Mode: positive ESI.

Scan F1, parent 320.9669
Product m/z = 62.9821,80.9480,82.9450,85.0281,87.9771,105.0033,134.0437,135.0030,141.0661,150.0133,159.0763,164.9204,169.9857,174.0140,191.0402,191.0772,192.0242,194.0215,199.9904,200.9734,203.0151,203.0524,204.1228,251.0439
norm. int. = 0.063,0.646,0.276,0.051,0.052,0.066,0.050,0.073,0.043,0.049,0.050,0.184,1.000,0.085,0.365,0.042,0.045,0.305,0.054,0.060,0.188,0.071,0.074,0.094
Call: Low-mass fragments fit 85.0281 C4H5O2+. No confident formula. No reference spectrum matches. RT 0.3 min.

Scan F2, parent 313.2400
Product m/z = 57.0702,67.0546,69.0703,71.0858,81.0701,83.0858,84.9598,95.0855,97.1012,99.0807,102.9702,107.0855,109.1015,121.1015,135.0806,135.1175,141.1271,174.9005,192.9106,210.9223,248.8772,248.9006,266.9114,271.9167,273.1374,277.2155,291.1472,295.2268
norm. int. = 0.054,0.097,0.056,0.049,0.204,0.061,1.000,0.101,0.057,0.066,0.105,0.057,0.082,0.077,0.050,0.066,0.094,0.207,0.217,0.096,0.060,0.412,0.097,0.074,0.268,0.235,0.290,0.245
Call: Low-mass fragments fit 135.1175 C10H15+, 121.1015 C9H13+, 109.1015 C8H13+, 107.0855 C8H11+, 99.0807 C6H11O+, 97.1012 C7H13+, 95.0855 C7H11+, 83.0858 C6H11+, 81.0701 C6H9+, 69.0703 C5H9+, 67.0546 C5H7+, 57.0702 C4H9+. No confident formula. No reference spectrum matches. RT 4.9 min.

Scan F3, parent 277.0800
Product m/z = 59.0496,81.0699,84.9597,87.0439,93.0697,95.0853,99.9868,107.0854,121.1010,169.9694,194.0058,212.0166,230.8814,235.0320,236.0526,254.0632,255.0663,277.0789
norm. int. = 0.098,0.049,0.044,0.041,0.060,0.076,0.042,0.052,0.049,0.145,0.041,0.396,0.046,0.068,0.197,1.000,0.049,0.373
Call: Low-mass fragments fit 107.0854 C8H11+, 95.0853 C7H11+, 93.0697 C7H9+, 59.0496 C3H7O+. No confident formula. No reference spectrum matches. RT 5.7 min.

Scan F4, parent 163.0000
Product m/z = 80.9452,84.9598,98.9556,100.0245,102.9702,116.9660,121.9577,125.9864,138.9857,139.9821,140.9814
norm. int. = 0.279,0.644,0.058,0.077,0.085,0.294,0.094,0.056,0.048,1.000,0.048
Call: Reads as inorganic or metal-containing ion. RT 1.1 min.

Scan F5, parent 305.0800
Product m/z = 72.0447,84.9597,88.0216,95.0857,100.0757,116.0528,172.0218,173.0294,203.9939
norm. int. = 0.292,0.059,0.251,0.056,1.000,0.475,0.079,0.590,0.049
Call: Ranked ion formulas (unconfirmed): C11H17N2O6S+ (score 0.56, explains 76%). If right, neutral C11H16N2O6S, [M+H]+. Under C11H17N2O6S+: fragments: 172.0218 C10H6NS+, 116.0528 C5H10NS+, 100.0757 C5H10NO+, 95.0857 C7H11+, 88.0216 C3H6NS+, 72.0447 C3H6NO+. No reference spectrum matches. RT 2.9 min.

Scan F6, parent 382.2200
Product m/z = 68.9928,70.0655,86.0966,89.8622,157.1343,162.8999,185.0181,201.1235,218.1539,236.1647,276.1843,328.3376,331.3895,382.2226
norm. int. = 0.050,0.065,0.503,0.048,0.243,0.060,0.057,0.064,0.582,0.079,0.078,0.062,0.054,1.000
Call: Low-mass fragments fit 86.0966 C5H12N+, 70.0655 C4H8N+. No confident formula. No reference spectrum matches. RT 2.7 min.

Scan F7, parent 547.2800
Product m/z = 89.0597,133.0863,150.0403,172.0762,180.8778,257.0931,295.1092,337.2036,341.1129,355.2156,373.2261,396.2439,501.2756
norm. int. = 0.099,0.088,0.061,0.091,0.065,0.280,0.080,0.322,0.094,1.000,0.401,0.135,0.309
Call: Tentative composition C28H45NaO7P+. This ion alone may not settle the call. RT 5.4 min.
Peaks:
- m/z 341.1129 C14H23NaO6P+
- m/z 501.2756 C27H43NaO5P+

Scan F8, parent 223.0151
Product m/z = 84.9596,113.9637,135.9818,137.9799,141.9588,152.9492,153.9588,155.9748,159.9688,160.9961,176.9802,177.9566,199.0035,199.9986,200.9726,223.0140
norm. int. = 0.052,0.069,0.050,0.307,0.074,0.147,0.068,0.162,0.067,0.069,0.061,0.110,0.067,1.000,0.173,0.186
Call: Reads as inorganic or metal-containing ion. RT 0.5 min.

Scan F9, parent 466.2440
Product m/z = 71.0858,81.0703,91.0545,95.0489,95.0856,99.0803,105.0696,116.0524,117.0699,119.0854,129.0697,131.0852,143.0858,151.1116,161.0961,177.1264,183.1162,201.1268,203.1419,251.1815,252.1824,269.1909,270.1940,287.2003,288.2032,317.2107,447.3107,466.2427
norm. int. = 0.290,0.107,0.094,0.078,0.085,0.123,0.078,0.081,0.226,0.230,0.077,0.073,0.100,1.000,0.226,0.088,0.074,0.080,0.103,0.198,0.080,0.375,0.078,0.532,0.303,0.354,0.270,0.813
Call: Low-mass fragments fit 151.1116 C10H15O+, 143.0858 C11H11+, 131.0852 C10H11+, 129.0697 C10H9+, 119.0854 C9H11+, 117.0699 C9H9+, 105.0696 C8H9+, 99.0803 C6H11O+, 95.0856 C7H11+, 95.0489 C6H7O+, 91.0545 C7H7+, 81.0703 C6H9+, 71.0858 C5H11+. No confident formula. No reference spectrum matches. RT 5.3 min.

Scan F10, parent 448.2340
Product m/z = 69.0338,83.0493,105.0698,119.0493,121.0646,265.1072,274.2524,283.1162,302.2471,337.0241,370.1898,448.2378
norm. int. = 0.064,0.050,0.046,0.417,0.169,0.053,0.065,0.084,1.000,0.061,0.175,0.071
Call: Low-mass fragments fit 121.0646 C8H9O+, 69.0338 C4H5O+. No confident formula. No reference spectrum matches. RT 4.9 min.

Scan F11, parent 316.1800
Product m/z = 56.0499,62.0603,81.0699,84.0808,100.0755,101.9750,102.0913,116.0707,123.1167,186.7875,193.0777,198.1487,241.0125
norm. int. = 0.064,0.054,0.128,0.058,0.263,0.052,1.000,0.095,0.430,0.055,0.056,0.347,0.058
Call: Low-mass fragments fit 123.1167 C9H15+, 116.0707 C5H10NO2+, 102.0913 C5H12NO+, 100.0755 C5H10NO+, 84.0808 C5H10N+, 81.0699 C6H9+, 62.0603 C2H8NO+, 56.0499 C3H6N+. No confident formula. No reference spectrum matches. RT 2.3 min.

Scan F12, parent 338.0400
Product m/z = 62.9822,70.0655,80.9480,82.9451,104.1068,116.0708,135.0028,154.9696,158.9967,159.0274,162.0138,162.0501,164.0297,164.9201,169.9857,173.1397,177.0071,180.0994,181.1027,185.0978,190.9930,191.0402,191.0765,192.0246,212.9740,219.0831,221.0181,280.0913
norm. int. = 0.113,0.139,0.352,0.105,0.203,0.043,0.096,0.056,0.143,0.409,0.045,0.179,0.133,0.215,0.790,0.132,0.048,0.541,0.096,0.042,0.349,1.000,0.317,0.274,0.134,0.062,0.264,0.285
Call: Low-mass fragments fit 104.1068 C5H14NO+, 70.0655 C4H8N+. No confident formula. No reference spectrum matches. RT 0.3 min.

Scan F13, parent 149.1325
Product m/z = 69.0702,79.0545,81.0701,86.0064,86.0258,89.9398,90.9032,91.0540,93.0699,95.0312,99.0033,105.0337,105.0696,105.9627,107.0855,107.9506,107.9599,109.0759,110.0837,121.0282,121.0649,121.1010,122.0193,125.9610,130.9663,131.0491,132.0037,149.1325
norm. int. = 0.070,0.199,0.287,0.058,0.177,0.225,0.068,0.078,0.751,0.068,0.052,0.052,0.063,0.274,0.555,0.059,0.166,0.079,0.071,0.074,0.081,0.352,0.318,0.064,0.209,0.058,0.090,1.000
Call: Ion formula C11H17+; adduct and structure open. This scan alone may not settle the call. RT 4.3 min.
Peaks:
- m/z 69.0702 C5H9+
- m/z 79.0545 C6H7+
- m/z 81.0701 C6H9+
- m/z 91.0540 C7H7+
- m/z 93.0699 C7H9+
- m/z 105.0696 C8H9+
- m/z 107.0855 C8H11+
- m/z 121.1010 C9H13+
- m/z 149.1325 C11H17+ precursor

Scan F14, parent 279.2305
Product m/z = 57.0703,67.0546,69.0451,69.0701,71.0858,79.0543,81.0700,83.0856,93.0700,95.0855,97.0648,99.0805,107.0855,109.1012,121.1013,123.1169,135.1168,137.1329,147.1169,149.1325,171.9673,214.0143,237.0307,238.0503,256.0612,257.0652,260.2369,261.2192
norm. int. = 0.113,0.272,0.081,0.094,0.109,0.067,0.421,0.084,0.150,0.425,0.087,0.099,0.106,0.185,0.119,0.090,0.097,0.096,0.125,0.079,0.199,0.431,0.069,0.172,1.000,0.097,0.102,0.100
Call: Mass differences fit H2O to 261.2192. Low-mass fragments fit 149.1325 C11H17+, 147.1169 C11H15+, 137.1329 C10H17+, 135.1168 C10H15+, 123.1169 C9H15+, 121.1013 C9H13+, 109.1012 C8H13+, 107.0855 C8H11+, 99.0805 C6H11O+, 97.0648 C6H9O+, 95.0855 C7H11+, 93.0700 C7H9+, 83.0856 C6H11+, 81.0700 C6H9+, 79.0543 C6H7+, 71.0858 C5H11+, 69.0701 C5H9+, 69.0451 C3H5N2+, 67.0546 C5H7+, 57.0703 C4H9+. No confident formula. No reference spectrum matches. RT 5.7 min.

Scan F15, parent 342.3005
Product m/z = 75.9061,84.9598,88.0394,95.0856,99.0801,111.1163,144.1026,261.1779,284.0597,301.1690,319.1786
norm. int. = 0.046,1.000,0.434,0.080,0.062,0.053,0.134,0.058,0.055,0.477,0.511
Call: Tentative composition C20H40NO3+. Some main peaks are unassigned, so the spectrum may be mixed. RT 5.8 min.

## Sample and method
Organism or sample type: Mus musculus
Acquired on: Q Exactive
Material: serum
Method: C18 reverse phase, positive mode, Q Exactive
Extract: methanol-water (4:1)
Treatment: control (no sleep deprivation)
Health: healthy
Strain: C57BL/6N
Title: ONR Primary - plasma
Accession: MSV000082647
